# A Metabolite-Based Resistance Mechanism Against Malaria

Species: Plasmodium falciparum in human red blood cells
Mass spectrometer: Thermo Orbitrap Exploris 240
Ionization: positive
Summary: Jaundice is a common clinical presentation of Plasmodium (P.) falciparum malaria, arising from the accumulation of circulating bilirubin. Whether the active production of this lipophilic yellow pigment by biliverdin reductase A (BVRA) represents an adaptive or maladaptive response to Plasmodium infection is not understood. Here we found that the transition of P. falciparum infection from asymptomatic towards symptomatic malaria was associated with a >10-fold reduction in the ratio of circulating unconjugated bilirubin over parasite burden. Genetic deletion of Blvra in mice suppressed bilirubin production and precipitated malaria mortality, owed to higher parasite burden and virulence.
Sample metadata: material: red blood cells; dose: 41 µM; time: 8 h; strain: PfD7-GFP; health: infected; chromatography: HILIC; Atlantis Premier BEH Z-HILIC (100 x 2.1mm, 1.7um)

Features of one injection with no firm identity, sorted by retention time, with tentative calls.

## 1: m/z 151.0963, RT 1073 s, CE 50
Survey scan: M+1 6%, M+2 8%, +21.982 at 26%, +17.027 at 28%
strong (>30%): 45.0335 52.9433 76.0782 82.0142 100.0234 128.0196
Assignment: [M+H]+ of C6H14O4; best candidate, uncertain: Triethylene glycol, OCCOCCOCCO. Some main peaks are unassigned, so the spectrum may be mixed.

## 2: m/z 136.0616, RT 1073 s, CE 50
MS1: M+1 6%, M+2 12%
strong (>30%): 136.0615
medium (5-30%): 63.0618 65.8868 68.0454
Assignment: Ion formula probably C5H6N5+. This scan alone may not settle the call.

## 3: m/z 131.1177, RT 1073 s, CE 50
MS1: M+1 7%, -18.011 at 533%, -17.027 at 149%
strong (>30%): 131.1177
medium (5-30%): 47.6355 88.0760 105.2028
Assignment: The ion is C6H15N2O+. This scan alone may not settle the call.
